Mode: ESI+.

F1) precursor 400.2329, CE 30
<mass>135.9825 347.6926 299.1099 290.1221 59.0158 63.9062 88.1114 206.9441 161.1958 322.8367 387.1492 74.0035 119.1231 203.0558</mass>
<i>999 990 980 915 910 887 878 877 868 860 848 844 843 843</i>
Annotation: Tentative composition C20H34NO7+. Some main peaks are unassigned, so the spectrum may be mixed. The spectrum may be mixed. Elutes at 26.6 min.

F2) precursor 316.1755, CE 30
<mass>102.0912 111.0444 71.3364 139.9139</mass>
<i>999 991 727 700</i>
<annotation>"C5H12NO+" "C6H7O2+" "" ""</annotation>
Annotation: Tentative composition C15H26NO6+. The spectrum may be mixed. Elutes at 26.7 min.

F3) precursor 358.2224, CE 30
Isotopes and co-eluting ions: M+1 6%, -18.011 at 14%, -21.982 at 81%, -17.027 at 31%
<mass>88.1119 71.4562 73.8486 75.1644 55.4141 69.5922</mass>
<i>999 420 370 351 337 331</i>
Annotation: Tentative composition C18H32NO6+. This ion alone may not settle the call. Some main peaks are unassigned, so the spectrum may be mixed. Elutes at 26.7 min.

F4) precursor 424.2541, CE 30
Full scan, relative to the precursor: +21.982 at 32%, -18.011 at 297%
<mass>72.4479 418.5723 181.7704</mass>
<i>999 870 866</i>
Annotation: Tentative composition C19H38NO9+. This ion alone may not settle the call. Some main peaks are unassigned, so the spectrum may be mixed. Elutes at 26.7 min.

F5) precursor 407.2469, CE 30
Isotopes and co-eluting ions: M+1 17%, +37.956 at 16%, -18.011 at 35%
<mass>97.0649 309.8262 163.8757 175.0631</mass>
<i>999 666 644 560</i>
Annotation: Tentative composition C19H36NO8+. The selected precursor is its M+1 isotope peak. Elutes at 26.7 min.

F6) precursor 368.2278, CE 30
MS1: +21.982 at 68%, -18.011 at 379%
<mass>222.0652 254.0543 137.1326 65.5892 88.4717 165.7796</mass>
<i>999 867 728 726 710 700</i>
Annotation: Tentative composition C16H34NO8+. This ion alone may not settle the call. Some main peaks are unassigned, so the spectrum may be mixed. Elutes at 26.7 min.

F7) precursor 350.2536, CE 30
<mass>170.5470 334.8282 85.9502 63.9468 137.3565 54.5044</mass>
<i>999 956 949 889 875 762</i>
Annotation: The ion is C17H36NO6+. A better scan would help confirm this. Some main peaks are unassigned, so the spectrum may be mixed. The spectrum may be mixed. Elutes at 26.6 min.

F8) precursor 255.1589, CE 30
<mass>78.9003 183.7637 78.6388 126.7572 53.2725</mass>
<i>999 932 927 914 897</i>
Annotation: Tentative composition C14H23O4+. A better scan would help confirm this. Some main peaks are unassigned, so the spectrum may be mixed. The spectrum may be mixed. Elutes at 26.7 min.

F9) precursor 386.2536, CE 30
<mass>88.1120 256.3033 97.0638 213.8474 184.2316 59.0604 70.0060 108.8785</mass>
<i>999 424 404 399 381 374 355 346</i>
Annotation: Tentative composition C20H36NO6+. The spectrum may be mixed. Elutes at 26.7 min.

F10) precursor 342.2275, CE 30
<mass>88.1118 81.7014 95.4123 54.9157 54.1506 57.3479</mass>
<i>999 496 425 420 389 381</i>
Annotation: Tentative composition C18H32NO5+. A better scan would help confirm this. Some main peaks are unassigned, so the spectrum may be mixed. The spectrum may be mixed. Elutes at 26.7 min.

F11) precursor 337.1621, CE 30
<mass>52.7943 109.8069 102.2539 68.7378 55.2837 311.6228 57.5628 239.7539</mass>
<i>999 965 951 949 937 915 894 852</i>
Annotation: Tentative composition C16H26NaO6+. This ion alone may not settle the call. Some main peaks are unassigned, so the spectrum may be mixed. The spectrum may be mixed. Elutes at 26.6 min.

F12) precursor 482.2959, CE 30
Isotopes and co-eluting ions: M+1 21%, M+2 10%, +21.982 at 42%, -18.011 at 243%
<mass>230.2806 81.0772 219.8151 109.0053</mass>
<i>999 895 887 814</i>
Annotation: Tentative composition C22H44NO10+. This ion alone may not settle the call. Some main peaks are unassigned, so the spectrum may be mixed. Elutes at 26.7 min.

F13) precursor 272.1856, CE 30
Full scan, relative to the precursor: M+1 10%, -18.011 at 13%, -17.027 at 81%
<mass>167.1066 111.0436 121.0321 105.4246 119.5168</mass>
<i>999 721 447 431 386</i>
<annotation>"C10H15O2+" "C6H7O2+" "" "" ""</annotation>
Annotation: Tentative composition C14H26NO4+. Elutes at 26.7 min.

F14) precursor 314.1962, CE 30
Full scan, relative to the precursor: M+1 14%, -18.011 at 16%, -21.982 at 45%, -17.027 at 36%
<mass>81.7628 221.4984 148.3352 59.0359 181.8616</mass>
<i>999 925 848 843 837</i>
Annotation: Tentative composition C16H28NO5+. This ion alone may not settle the call. Some main peaks are unassigned, so the spectrum may be mixed. Elutes at 26.7 min.

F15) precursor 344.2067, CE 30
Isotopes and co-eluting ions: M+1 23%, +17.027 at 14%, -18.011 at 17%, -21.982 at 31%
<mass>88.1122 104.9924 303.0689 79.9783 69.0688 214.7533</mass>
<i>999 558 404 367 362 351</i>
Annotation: Tentative composition C17H30NO6+. A better scan would help confirm this. Some main peaks are unassigned, so the spectrum may be mixed. Elutes at 26.7 min.

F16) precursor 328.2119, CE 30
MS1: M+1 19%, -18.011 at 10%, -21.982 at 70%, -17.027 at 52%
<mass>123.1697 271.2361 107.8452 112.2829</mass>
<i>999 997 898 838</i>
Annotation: Tentative composition C17H30NO5+. A better scan would help confirm this. Some main peaks are unassigned, so the spectrum may be mixed. Elutes at 26.7 min.

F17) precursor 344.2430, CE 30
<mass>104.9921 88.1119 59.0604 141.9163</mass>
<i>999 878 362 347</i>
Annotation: Tentative composition C18H34NO5+. A better scan would help confirm this. Some main peaks are unassigned, so the spectrum may be mixed. The spectrum may be mixed. Elutes at 26.7 min.

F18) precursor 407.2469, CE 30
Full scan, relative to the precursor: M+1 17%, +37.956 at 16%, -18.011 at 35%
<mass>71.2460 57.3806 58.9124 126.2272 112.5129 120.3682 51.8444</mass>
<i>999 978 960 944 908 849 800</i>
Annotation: Tentative composition C19H36NO8+. The selected precursor is its M+1 isotope peak. Elutes at 26.7 min.

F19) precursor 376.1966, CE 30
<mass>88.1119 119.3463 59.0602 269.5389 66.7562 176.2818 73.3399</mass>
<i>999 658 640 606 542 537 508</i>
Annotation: Tentative composition C17H30NO8+. A better scan would help confirm this. Some main peaks are unassigned, so the spectrum may be mixed. The spectrum may be mixed. Elutes at 26.6 min.

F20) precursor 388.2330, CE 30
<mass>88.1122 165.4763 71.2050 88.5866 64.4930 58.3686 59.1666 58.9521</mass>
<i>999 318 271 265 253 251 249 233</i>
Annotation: Tentative composition C19H34NO7+. This ion alone may not settle the call. Some main peaks are unassigned, so the spectrum may be mixed. The spectrum may be mixed. Elutes at 26.7 min.

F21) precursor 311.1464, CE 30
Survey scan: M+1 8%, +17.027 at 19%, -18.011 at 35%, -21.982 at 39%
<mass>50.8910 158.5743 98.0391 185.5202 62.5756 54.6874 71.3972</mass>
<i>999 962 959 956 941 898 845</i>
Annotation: Tentative composition C14H24NaO6+. A better scan would help confirm this. Some main peaks are unassigned, so the spectrum may be mixed. Elutes at 26.7 min.

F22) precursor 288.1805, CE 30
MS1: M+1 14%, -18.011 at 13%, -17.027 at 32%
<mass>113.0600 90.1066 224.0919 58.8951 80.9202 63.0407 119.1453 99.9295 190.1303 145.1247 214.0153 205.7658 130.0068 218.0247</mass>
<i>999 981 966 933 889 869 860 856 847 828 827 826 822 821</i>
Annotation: Tentative composition C14H26NO5+. Some main peaks are unassigned, so the spectrum may be mixed. Elutes at 26.7 min.

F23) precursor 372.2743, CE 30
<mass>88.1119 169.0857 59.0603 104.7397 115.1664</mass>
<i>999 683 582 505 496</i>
<annotation>"C5H14N+" "C9H13O3+" "" "" ""</annotation>
Annotation: Tentative composition C20H38NO5+. A better scan would help confirm this. The spectrum may be mixed. Elutes at 26.7 min.

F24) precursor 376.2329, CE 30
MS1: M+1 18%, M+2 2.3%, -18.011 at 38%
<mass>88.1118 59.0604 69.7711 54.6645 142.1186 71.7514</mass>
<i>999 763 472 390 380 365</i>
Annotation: Tentative composition C18H34NO7+. This ion alone may not settle the call. Some main peaks are unassigned, so the spectrum may be mixed. Elutes at 26.7 min.

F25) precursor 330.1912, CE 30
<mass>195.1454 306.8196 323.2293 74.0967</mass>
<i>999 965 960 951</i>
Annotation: Tentative composition C16H28NO6+. A better scan would help confirm this. The spectrum may be mixed. Elutes at 26.7 min.

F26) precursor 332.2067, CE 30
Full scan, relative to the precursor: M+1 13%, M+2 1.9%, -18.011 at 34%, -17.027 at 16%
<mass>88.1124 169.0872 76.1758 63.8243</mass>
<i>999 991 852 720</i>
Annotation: Tentative composition C16H30NO6+. A better scan would help confirm this. Elutes at 26.7 min.

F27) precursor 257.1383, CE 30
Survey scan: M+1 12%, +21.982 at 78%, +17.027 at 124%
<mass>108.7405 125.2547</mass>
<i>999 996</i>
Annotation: Tentative composition C13H21O5+. This ion alone may not settle the call. Some main peaks are unassigned, so the spectrum may be mixed. Elutes at 26.6 min.

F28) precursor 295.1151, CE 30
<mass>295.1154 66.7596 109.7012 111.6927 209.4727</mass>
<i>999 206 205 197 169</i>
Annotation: Tentative composition C13H20NaO6+. This ion alone may not settle the call. The spectrum may be mixed. Elutes at 26.7 min.

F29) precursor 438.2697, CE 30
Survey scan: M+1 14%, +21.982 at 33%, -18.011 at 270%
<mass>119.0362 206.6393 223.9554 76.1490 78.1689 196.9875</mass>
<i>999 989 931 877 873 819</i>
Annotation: Tentative composition C20H40NO9+. This ion alone may not settle the call. Some main peaks are unassigned, so the spectrum may be mixed. Elutes at 26.7 min.

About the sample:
Species: Caenorhabditis elegans
MS platform: Thermo Orbitrap ID-X Tribrid
Time: day 1 adult
Method: positive mode lipidomics, C18
Material: whole worms (day 1 adults)
Medium: NGM plates with OP50, 51 mM NaCl
Genotype: osm-8(dr170) mutant
Sample metadata: sample source: C.Elegans tissue
Title: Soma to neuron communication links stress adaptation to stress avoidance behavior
